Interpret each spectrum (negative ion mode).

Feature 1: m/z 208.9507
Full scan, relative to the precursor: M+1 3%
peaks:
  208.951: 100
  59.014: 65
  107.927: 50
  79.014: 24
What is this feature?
Reads as inorganic or metal-containing ion. This scan alone may not settle the call. Retention 7.6 min. CE 40.

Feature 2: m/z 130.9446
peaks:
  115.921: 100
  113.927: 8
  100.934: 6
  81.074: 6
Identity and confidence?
Reads as inorganic or metal-containing ion. Retention 7.6 min. CE 40.

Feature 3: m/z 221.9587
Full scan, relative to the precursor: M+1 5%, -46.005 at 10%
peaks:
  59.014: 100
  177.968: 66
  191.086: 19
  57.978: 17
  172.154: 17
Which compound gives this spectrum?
Neutral losses: CO2 to 177.968. Retention 7.5 min. CE 40.

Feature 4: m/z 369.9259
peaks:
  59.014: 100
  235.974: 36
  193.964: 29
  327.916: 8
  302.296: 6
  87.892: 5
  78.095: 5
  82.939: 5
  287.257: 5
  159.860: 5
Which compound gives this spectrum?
Reads as inorganic or metal-containing ion. Retention 7.6 min. CE 40.

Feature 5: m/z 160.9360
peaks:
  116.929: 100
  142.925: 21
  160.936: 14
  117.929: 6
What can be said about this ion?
Reads as inorganic or metal-containing ion. Retention 7.5 min. CE 40.

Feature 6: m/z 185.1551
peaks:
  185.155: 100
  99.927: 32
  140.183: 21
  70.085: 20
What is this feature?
Ion formula probably C11H21O2-. The spectrum may be mixed. Retention 7.5 min. CE 40.

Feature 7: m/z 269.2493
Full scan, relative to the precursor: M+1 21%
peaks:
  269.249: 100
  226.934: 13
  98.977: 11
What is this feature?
The ion is C17H33O2-. This scan alone may not settle the call. Retention 7.5 min. CE 40.

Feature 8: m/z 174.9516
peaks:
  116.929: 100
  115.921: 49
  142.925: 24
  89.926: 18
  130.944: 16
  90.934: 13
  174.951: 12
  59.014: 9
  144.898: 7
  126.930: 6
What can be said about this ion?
Reads as inorganic or metal-containing ion. The spectrum may be mixed. Retention 7.5 min. CE 40.

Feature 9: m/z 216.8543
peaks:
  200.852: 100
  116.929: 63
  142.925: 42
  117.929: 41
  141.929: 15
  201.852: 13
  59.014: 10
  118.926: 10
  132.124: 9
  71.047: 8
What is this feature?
Reads as inorganic or metal-containing ion. Retention 7.5 min. CE 40.

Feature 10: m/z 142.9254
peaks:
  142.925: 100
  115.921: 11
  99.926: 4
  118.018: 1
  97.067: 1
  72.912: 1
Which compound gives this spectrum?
Reads as inorganic or metal-containing ion. Retention 7.5 min. CE 40.

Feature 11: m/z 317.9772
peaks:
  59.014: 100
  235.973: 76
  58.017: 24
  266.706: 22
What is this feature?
Probably not a sample metabolite as such: salt cluster ion, C6H11NO8PNaK-. This scan alone may not settle the call. Retention 7.6 min. CE 40.

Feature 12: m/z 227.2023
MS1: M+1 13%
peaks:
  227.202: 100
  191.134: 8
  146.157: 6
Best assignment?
Ion formula probably C14H27O2-. This scan alone may not settle the call. Retention 7.5 min. CE 40.

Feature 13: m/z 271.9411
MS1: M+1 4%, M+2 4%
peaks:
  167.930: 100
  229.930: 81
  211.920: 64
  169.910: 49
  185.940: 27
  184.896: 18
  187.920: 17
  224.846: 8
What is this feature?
Reads as inorganic or metal-containing ion. Retention 7.6 min. CE 40.

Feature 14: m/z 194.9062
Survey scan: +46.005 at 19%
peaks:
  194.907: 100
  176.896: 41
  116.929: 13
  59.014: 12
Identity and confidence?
Reads as inorganic or metal-containing ion. Retention 7.5 min. CE 40.

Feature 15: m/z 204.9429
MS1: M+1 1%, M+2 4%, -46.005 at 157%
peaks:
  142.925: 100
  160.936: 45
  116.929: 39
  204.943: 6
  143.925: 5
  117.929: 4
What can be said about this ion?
Reads as inorganic or metal-containing ion. Retention 7.6 min. CE 40.

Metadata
Organism: Mus musculus
MS platform: Thermo Q Exactive HF hybrid Orbitrap
Genotype: wild type
Strain: C57 (wild-type control for Shank3b)
Material: anterior cingulate cortex
Run details: chromatography: Reversed phase; Thermo Hypersil GOLD aQ (100 x 2.1mm,1.9um); sample source: Anterior Cingulate Cortex; treatment: WT
Project: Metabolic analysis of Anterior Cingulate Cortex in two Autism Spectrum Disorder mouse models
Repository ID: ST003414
